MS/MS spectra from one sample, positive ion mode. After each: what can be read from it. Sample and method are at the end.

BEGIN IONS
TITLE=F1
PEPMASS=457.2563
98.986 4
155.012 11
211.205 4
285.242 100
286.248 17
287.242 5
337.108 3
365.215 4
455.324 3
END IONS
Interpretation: Ion formula probably C20H42O9P+. This scan alone may not settle the call. RT 5.2 min.

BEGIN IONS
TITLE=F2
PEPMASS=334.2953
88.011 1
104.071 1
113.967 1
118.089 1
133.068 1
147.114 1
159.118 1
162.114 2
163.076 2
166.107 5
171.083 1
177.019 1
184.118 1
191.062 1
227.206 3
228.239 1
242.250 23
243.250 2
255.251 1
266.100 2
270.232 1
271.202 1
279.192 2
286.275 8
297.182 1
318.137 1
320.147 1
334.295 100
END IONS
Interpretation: Composition C18H40NO4+; not identified further. This scan alone may not settle the call. RT 5.3 min.

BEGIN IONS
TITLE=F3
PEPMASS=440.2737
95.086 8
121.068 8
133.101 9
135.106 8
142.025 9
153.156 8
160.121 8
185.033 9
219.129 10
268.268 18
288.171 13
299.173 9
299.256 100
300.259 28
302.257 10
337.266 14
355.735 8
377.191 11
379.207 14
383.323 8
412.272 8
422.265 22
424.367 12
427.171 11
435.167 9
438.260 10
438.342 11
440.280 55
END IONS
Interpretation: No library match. No formula scored well. Mass differences fit H2O to 422.265, C2H8NO4P to 299.256. Small ions: 95.086 C7H11+. RT 5.5 min.

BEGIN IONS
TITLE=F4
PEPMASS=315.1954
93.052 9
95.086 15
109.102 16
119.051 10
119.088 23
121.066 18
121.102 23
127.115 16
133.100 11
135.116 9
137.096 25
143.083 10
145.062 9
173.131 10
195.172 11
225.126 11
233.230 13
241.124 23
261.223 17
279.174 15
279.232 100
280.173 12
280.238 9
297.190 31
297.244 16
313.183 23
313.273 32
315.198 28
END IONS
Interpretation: Composition C20H27O3+; not identified further. Some main peaks are unassigned, so the spectrum may be mixed. RT 5.6 min.

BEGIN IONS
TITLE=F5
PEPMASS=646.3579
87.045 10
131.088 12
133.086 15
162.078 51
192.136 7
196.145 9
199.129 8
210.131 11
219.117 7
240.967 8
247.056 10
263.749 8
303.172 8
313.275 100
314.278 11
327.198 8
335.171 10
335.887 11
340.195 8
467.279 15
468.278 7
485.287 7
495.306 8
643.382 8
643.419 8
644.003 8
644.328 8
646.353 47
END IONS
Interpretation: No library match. No formula scored well. Small ions: 87.045 C4H7O2+. RT 5.6 min.

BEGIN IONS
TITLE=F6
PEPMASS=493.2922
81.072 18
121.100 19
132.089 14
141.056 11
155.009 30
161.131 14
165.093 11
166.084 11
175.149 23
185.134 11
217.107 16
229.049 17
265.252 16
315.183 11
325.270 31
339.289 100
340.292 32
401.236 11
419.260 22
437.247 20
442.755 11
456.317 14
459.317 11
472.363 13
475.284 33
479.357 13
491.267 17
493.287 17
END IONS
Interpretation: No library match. No formula scored well. Mass differences fit H2O to 475.284. Small ions: 141.056 C7H9O3+. RT 5.7 min.

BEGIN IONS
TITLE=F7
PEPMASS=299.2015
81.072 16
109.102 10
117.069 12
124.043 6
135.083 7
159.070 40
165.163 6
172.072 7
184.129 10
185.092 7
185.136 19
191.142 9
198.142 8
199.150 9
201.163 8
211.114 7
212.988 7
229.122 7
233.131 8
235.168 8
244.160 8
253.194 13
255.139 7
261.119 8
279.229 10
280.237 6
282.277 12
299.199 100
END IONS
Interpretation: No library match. No formula scored well. RT 5.8 min.

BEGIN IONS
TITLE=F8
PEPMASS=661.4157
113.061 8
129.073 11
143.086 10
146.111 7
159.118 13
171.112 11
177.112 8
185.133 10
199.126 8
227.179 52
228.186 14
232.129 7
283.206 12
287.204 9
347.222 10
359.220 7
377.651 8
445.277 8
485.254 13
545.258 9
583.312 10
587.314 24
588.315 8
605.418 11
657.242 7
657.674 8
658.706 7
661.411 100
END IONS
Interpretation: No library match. No formula scored well. Small ions: 159.118 C12H15+, 143.086 C11H11+. RT 5.8 min.

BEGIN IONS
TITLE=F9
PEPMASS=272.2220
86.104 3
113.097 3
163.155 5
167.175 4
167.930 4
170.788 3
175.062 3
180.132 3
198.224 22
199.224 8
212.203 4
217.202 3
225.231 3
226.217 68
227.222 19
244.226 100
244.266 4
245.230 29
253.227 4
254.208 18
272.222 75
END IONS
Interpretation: Composition C15H30NO3+; not identified further. This scan alone may not settle the call. RT 6.0 min.

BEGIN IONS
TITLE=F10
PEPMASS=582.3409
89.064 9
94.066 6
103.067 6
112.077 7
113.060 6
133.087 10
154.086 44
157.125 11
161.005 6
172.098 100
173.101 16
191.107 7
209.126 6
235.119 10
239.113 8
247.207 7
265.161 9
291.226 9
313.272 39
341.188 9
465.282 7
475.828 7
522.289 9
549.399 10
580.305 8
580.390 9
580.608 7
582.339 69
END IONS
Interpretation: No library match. No formula scored well. Small ions: 172.098 C8H14NO3+, 133.087 C6H13O3+, 112.077 C6H10NO+, 94.066 C6H8N+. RT 6.0 min.

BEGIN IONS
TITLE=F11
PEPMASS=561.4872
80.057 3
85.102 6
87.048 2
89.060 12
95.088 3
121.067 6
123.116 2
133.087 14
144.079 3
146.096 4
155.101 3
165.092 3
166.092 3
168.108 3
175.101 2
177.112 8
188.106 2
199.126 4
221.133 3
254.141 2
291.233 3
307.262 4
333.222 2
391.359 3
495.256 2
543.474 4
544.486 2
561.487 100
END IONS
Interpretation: Ion formula probably C36H65O4+. RT 6.2 min.

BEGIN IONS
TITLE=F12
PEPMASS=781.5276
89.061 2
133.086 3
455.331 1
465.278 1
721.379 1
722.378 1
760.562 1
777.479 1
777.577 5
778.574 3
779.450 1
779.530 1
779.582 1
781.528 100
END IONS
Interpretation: Composition C38H78NaO14+; not identified further. Another ion of the same compound would help confirm this. RT 6.6 min.

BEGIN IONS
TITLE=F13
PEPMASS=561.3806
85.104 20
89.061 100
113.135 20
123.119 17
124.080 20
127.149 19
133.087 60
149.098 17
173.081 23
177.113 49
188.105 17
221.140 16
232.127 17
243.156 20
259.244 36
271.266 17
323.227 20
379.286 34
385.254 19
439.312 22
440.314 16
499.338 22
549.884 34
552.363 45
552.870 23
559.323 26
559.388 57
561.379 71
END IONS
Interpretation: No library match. No formula scored well. Small ions: 133.087 C6H13O3+, 127.149 C9H19+. RT 6.7 min.

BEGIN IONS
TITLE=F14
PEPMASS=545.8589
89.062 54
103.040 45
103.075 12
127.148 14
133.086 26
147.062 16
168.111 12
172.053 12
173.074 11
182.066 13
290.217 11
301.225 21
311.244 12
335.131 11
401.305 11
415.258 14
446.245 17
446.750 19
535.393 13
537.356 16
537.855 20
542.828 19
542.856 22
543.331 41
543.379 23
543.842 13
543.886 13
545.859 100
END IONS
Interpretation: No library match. No formula scored well. Small ions: 127.148 C9H19+, 103.040 C4H7O3+. RT 6.8 min.

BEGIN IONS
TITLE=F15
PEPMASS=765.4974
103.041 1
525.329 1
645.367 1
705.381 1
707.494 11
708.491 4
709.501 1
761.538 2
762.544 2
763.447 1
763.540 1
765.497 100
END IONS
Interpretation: Likely formula C37H74O14 ([M+Na]+, ion C37H74NaO14+). Another ion of the same compound would help confirm this. Estimated probability 0.81. RT 6.9 min.
Peak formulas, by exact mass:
m/z 765.497 C37H74NaO14+ (precursor)
m/z 707.494 C35H72NaO12+ loss of C2H2O2
m/z 525.329 C25H49O11+

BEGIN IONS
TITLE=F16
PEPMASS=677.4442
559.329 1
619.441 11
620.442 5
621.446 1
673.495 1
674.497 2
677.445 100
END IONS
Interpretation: Tentatively CCCCCCCCCCCCCOCCOCCOCCOCCOCCOCCOCCOCCOCCOCC(=O)O or a related isomer (C33H66O12, [M+Na]+). Another ion of the same compound would help confirm this. Estimated probability 0.51. RT 6.9 min.
Peak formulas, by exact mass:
m/z 677.445 C33H66NaO12+ (precursor)
m/z 619.441 C31H64NaO10+ loss of C2H2O2

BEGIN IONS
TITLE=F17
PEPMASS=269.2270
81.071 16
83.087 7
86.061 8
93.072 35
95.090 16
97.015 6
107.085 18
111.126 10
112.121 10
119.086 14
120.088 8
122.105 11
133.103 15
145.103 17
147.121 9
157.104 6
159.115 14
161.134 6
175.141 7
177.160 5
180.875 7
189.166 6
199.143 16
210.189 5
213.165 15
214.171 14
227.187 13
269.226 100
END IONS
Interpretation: Ion formula probably C20H29+. RT 7.2 min.

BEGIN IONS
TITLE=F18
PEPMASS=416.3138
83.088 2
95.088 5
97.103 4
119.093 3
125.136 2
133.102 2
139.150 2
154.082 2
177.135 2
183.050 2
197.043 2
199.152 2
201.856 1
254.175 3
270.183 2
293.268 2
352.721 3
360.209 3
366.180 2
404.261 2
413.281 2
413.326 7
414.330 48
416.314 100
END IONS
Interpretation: Composition C24H43NNaO3+; not identified further. Another ion of the same compound would help confirm this. RT 7.3 min.

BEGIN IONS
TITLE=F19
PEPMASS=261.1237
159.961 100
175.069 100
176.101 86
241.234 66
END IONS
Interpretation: Ion formula probably C14H17N2O3+. RT 8.3 min.

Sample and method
Source: Homo sapiens
Mass spectrometer: maXis
Study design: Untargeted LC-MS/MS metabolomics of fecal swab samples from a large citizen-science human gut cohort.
Material: feces
Extract: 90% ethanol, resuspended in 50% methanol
Clinical group: unhealthy (not otherwise specified)
Study: AmericanGut3K dataset
